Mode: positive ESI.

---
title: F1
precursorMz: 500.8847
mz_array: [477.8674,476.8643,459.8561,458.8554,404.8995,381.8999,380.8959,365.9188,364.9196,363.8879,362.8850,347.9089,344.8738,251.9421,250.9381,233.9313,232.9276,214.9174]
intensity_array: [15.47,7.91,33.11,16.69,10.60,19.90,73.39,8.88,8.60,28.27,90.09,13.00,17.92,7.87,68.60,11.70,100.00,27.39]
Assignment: Likely inorganic or metal-containing ion. Elutes at 105 s.

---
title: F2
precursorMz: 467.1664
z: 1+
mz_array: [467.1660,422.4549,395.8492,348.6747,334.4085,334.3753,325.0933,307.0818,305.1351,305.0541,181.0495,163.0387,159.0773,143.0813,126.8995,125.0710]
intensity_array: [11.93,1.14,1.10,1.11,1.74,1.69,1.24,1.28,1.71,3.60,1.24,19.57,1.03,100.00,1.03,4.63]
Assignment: Ion formula probably C24H28NaO8+. Another ion of the same compound would help confirm this. Much of the strong signal is not assigned to this ion. Elutes at 117 s.

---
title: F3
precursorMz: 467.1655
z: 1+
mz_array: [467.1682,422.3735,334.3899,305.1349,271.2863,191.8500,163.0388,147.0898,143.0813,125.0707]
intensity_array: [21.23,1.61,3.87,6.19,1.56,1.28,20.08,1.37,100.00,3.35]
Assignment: Tentative formulas, best first: C21H27N2O10+ (78% of fragment height). The first would be C21H26N2O10 as [M+H]+. If C21H27N2O10+: peaks explained: 305.1349 C12H21N2O7+, 163.0388 C9H7O3+, 143.0813 C6H11N2O2+. Elutes at 194 s.

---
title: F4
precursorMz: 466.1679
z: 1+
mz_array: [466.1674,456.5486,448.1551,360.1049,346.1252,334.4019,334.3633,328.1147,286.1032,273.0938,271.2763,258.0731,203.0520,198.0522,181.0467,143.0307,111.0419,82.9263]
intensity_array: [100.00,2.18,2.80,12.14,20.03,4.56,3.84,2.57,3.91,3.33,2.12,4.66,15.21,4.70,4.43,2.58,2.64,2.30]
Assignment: Ion formula probably C20H29NNaO10+. Elutes at 197 s.
Annotated peaks: 466.1674 C20H29NNaO10+ (precursor); 360.1049 C16H19NNaO7+; 346.1252 C16H21NNaO6+; 328.1147 C16H19NNaO5+; 273.0938 C10H18NaO7+; 258.0731 C12H13NNaO4+; 203.0520 C6H12NaO6+; 198.0522 C10H9NNaO2+; 181.0467 C7H10NaO4+; 143.0307 C4H8NaO4+; 111.0419 C4H8NaO2+

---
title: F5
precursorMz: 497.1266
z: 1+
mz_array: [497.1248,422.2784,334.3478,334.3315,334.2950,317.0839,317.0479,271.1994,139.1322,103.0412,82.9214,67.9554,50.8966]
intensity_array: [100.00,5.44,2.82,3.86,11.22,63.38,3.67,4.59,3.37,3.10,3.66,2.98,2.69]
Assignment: Ion formula probably C20H26NaO13+. Elutes at 202 s.
Annotated peaks: 497.1248 C20H26NaO13+ (precursor); 317.0839 C11H18NaO9+; 317.0479 C10H14NaO10+

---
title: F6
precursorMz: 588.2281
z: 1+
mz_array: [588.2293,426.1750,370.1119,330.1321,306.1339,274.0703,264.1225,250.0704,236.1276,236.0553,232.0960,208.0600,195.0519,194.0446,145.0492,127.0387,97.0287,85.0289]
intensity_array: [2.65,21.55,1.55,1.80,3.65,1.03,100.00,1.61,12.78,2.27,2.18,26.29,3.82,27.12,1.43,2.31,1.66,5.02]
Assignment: Ion C26H38NO14+, likely [M+H]+ of C26H37NO14; structure open. Elutes at 208 s.
Annotated peaks: 588.2293 C26H38NO14+ (precursor); 426.1750 C20H28NO9+; 264.1225 C14H18NO4+; 236.1276 C13H18NO3+; 208.0600 C10H10NO4+; 194.0446 C9H8NO4+; 85.0289 C4H5O2+

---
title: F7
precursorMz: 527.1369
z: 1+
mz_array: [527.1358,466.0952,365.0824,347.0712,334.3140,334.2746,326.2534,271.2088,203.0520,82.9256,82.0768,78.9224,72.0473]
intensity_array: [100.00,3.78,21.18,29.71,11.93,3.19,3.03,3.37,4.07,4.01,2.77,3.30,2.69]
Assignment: Composition C21H28NaO14+; not identified further. This scan alone may not settle the call. Elutes at 209 s.

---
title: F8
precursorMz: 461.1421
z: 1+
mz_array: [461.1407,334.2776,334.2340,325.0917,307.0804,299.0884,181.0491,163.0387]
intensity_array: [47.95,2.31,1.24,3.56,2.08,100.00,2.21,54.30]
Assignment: Ion C21H26NaO10+, likely [M+Na]+ of C21H26O10; structure open. Elutes at 219 s.
Annotated peaks: 461.1407 C21H26NaO10+ (precursor); 299.0884 C15H16NaO5+; 163.0387 C9H7O3+

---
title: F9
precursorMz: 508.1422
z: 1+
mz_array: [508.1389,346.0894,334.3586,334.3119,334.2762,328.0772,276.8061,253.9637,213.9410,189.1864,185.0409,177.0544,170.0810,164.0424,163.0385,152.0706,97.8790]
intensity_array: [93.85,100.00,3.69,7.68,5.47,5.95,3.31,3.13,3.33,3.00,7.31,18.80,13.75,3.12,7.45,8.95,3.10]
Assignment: Mass differences fit C6H10O5 to 346.0894. Tentative formulas, best first: C19H30N3O9S2+ (74% of fragment height). Elutes at 223 s.

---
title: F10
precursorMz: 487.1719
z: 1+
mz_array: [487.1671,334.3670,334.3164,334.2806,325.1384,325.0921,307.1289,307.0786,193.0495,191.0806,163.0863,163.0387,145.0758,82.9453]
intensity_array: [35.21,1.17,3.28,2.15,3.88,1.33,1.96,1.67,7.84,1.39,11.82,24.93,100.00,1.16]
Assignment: Low-mass fragments fit 145.0758 C9H9N2+. Tentative formulas, best first: C24H27N2O9+ (80% of fragment height); C25H31N2O4S2+ (84% of fragment height). Elutes at 225 s.

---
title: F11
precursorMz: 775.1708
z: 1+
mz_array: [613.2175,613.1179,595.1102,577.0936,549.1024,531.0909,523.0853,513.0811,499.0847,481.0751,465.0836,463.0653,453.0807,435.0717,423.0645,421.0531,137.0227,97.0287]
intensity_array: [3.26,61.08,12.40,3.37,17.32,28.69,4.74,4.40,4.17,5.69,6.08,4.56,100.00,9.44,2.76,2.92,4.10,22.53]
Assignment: Mass differences fit C6H10O5 to 613.1179, C6H12O6 to 595.1102. Low-mass fragments fit 97.0287 C5H5O2+. Elutes at 233 s.

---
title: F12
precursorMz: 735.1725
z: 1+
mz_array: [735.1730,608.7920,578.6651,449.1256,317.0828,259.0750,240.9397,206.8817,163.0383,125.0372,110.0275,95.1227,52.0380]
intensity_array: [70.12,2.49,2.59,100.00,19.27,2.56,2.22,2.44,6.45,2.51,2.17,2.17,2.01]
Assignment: Tentatively Primflasine, O=c1c(OC2OC(CO)C(OC3OC(CO)C(O)C3OC3OCC(O)C(O)C3O)C(O)C2O)c(-c2ccc(O)cc2)oc2cc(O)cc(O)c12 or a related isomer (C31H36O19, [M+Na]+). Elutes at 247 s.
Annotated peaks: 735.1730 C31H36NaO19+ (precursor); 317.0828 C20H13O4+; 163.0383 C9H7O3+
Possible structures for C31H36O19 [M+Na]+ (probability): 14% Primflasine, O=c1c(OC2OC(CO)C(OC3OC(CO)C(O)C3OC3OCC(O)C(O)C3O)C(O)C2O)c(-c2ccc(O)cc2)oc2cc(O)cc(O)c12; 86% none of these

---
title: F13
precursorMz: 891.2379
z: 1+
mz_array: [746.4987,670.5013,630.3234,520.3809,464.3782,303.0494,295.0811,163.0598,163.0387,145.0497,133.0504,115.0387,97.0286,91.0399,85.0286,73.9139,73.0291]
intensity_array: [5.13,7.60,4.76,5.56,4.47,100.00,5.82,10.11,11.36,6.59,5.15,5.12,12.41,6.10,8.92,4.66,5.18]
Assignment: Ion C37H47O25+, likely [M+H]+ of C37H46O25; structure open. Class: Flavonoids. Elutes at 252 s.
Annotated peaks: 303.0494 C15H11O7+; 295.0811 C14H15O7+; 163.0598 C6H11O5+; 163.0387 C9H7O3+; 145.0497 C6H9O4+; 133.0504 C5H9O4+; 115.0387 C5H7O3+; 97.0286 C5H5O2+; 91.0399 C3H7O3+; 85.0286 C4H5O2+; 73.0291 C3H5O2+

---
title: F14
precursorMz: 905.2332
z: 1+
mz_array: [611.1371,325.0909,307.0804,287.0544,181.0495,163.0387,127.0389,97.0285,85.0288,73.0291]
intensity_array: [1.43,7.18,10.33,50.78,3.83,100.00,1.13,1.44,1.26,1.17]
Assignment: Tentatively O=C(C=Cc1ccc(O)c(O)c1)OCC1OC(OC2C(Oc3c(-c4ccc(O)cc4)oc4cc(OC5OC(CO)C(O)C(O)C5O)cc(O)c4c3=O)OCC(O)C2O)C(O)C(O)C1O or a related isomer (C41H44O23, [M+H]+). Class: Flavonoids. Elutes at 255 s.
Annotated peaks: 325.0909 C15H17O8+; 307.0804 C15H15O7+; 287.0544 C15H11O6+; 163.0387 C9H7O3+
Possible structures for C41H44O23 [M+H]+ (probability): 36% O=C(C=Cc1ccc(O)c(O)c1)OCC1OC(OC2C(Oc3c(-c4ccc(O)cc4)oc4cc(OC5OC(CO)C(O)C(O)C5O)cc(O)c4c3=O)OCC(O)C2O)C(O)C(O)C1O; 64% none of these

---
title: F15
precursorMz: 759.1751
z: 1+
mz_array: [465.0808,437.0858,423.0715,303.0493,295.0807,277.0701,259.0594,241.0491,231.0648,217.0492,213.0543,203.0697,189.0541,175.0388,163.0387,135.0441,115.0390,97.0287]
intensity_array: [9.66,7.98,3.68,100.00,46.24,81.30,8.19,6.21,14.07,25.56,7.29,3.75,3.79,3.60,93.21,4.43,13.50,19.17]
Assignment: Tentatively O=C(C=Cc1ccc(O)c(O)c1)OC1C(OCC2OC(Oc3c(-c4ccc(O)c(O)c4)oc4cc(O)cc(O)c4c3=O)C(O)C(O)C2O)OCC(O)C1O or a related isomer (C35H34O19, [M+H]+). Class: Flavonoids. Elutes at 255 s.
Annotated peaks: 465.0808 C24H17O10+; 437.0858 C23H17O9+; 303.0493 C15H11O7+; 295.0807 C14H15O7+; 277.0701 C14H13O6+; 259.0594 C14H11O5+; 241.0491 C14H9O4+; 231.0648 C13H11O4+; 217.0492 C12H9O4+; 213.0543 C13H9O3+; 163.0387 C9H7O3+; 135.0441 C8H7O2+; 115.0390 C5H7O3+; 97.0287 C5H5O2+

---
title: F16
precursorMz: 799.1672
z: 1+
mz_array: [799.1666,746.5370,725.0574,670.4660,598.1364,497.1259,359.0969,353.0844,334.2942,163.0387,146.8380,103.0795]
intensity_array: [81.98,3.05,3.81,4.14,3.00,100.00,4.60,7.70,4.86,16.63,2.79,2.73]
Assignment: Ion C35H36NaO20+, likely [M+Na]+ of C35H36O20; structure open. Another ion of the same compound would help confirm this. Elutes at 256 s.
Annotated peaks: 799.1666 C35H36NaO20+ (precursor); 353.0844 C14H18NaO9+; 163.0387 C9H7O3+

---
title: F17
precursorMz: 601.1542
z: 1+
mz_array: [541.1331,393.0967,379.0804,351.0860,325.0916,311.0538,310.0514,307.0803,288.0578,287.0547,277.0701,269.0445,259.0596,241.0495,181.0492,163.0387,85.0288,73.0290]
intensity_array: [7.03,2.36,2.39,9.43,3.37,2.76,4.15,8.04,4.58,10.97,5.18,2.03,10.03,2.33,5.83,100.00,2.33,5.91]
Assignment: Ion formula probably C29H29O14+. Elutes at 260 s.
Annotated peaks: 541.1331 C27H25O12+ (C2H4O2 lost); 351.0860 C20H15O6+; 307.0803 C15H15O7+; 287.0547 C15H11O6+; 277.0701 C14H13O6+; 259.0596 C14H11O5+; 181.0492 C9H9O4+; 163.0387 C9H7O3+; 73.0290 C3H5O2+

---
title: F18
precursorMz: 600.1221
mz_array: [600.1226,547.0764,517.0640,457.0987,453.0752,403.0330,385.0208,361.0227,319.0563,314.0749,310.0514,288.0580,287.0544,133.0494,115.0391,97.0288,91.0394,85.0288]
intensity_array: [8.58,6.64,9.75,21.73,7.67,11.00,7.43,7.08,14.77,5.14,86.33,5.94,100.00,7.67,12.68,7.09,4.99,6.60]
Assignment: Low-mass fragments fit 115.0391 C5H7O3+, 97.0288 C5H5O2+, 85.0288 C4H5O2+. Elutes at 260 s.

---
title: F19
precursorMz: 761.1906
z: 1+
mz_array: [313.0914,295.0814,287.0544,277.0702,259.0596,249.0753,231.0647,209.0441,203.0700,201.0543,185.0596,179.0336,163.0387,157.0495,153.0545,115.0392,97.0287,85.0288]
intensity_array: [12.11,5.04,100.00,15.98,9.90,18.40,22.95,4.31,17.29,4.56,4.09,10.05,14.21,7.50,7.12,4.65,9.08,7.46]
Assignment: Low-mass fragments fit 97.0287 C5H5O2+, 85.0288 C4H5O2+. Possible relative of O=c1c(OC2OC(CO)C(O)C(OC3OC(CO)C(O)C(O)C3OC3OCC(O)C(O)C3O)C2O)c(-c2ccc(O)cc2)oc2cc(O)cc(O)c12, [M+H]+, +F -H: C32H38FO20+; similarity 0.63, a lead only. Elutes at 262 s.

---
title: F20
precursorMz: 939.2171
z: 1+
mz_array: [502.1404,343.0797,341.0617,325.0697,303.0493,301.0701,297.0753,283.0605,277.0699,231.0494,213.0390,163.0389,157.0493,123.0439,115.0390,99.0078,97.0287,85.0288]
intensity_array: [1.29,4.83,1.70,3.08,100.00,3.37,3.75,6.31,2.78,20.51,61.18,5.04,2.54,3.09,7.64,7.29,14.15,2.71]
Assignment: Ion formula probably C42H44NaO23+. Another ion of the same compound would help confirm this. Elutes at 265 s.
Annotated peaks: 343.0797 C16H16NaO7+; 283.0605 C16H11O5+; 231.0494 C9H11O7+; 213.0390 C9H9O6+; 163.0389 C9H7O3+; 115.0390 C5H7O3+; 99.0078 C4H3O3+; 97.0287 C5H5O2+

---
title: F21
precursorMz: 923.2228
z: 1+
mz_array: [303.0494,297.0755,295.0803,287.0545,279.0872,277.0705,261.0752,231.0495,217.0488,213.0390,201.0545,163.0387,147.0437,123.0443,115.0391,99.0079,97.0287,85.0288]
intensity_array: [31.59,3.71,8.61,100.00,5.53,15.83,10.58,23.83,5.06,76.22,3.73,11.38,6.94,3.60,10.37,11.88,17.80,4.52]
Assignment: Ion formula probably C42H44NaO22+. Another ion of the same compound would help confirm this. Elutes at 270 s.
Annotated peaks: 287.0545 C15H11O6+; 279.0872 C14H15O6+; 277.0705 C14H13O6+; 261.0752 C14H13O5+; 231.0495 C9H11O7+; 217.0488 C12H9O4+; 213.0390 C9H9O6+; 163.0387 C9H7O3+; 147.0437 C9H7O2+; 115.0391 C5H7O3+; 99.0079 C4H3O3+; 97.0287 C5H5O2+; 85.0288 C4H5O2+

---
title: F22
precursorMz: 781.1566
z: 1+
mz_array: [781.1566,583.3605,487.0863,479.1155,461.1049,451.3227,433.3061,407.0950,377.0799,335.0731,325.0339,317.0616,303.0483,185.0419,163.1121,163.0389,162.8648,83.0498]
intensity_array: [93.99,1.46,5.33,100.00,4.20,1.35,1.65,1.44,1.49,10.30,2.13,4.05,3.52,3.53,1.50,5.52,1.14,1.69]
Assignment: Ion C35H34NaO19+, likely [M+Na]+ of C35H34O19; structure open. Elutes at 274 s.
Annotated peaks: 781.1566 C35H34NaO19+ (precursor); 461.1049 C20H22NaO11+; 335.0731 C14H16NaO8+; 163.0389 C9H7O3+
Possible structures for C35H34O19 [M+Na]+ (probability): 13% O=C(C=Cc1ccc(O)c(O)c1)OC1C(OCC2OC(Oc3c(-c4ccc(O)c(O)c4)oc4cc(O)cc(O)c4c3=O)C(O)C(O)C2O)OCC(O)C1O; 87% none of these

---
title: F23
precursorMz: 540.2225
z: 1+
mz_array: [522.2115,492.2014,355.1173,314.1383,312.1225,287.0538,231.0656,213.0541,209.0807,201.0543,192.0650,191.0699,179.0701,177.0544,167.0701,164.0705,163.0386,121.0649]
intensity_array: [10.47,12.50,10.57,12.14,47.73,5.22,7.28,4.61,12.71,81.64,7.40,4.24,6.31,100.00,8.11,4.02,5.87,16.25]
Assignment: Tentatively COc1cc(C=CC(=O)NCCc2ccc(O)cc2)ccc1OC(CO)C(O)c1cc(OC)c(O)c(OC)c1 (C29H33NO9, [M+H]+). Elutes at 274 s.
Annotated peaks: 522.2115 C29H32NO8+ (H2O lost); 492.2014 C28H30NO7+ (CH4O2 lost); 355.1173 C20H19O6+; 314.1383 C18H20NO4+; 312.1225 C18H18NO4+; 231.0656 C13H11O4+; 213.0541 C13H9O3+; 209.0807 C11H13O4+; 201.0543 C12H9O3+; 192.0650 C10H10NO3+; 191.0699 C11H11O3+; 179.0701 C10H11O3+; 177.0544 C10H9O3+; 167.0701 C9H11O3+; 164.0705 C9H10NO2+; 163.0386 C9H7O3+; 121.0649 C8H9O+
Possible structures for C29H33NO9 [M+H]+ (probability): 66% COc1cc(C=CC(=O)NCCc2ccc(O)cc2)ccc1OC(CO)C(O)c1cc(OC)c(O)c(OC)c1; 34% none of these

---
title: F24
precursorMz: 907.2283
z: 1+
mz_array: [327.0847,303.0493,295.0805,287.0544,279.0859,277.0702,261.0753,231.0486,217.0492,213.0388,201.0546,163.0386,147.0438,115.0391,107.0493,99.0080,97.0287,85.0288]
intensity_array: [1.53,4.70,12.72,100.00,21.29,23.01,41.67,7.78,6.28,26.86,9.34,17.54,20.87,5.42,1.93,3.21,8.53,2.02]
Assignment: Ion formula probably C44H43O21+. Elutes at 277 s.
Annotated peaks: 303.0493 C15H11O7+; 295.0805 C14H15O7+; 287.0544 C15H11O6+; 279.0859 C14H15O6+; 277.0702 C14H13O6+; 261.0753 C14H13O5+; 217.0492 C12H9O4+; 213.0388 C9H9O6+; 201.0546 C12H9O3+; 163.0386 C9H7O3+; 147.0438 C9H7O2+; 115.0391 C5H7O3+; 97.0287 C5H5O2+

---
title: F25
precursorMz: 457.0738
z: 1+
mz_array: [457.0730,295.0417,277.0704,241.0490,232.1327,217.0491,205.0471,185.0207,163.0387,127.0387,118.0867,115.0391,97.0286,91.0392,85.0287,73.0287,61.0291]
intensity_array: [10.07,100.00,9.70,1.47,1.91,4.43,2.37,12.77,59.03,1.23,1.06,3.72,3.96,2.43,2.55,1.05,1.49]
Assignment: [M+Na]+ of C20H18O11; probably Fukinolic acid, O=C(C=Cc1ccc(O)c(O)c1)OC(C(=O)O)C(O)(Cc1ccc(O)c(O)c1)C(=O)O or a near isomer. Class: Cinnamic acids and derivatives. Elutes at 278 s.
Annotated peaks: 457.0730 C20H18NaO11+ (precursor); 295.0417 C11H12NaO8+; 277.0704 C14H13O6+; 217.0491 C12H9O4+; 185.0207 C9H6NaO3+; 163.0387 C9H7O3+
Possible structures for C20H18O11 [M+Na]+ (probability): 46% Fukinolic acid, O=C(C=Cc1ccc(O)c(O)c1)OC(C(=O)O)C(O)(Cc1ccc(O)c(O)c1)C(=O)O; 54% none of these

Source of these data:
Organism: Actaea racemosa
Acquired on: Orbitrap Fusion
Setting: botanical garden, adult live plants
Material: leaf
Dataset: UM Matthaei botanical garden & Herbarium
Tags: Plant peptides
MassIVE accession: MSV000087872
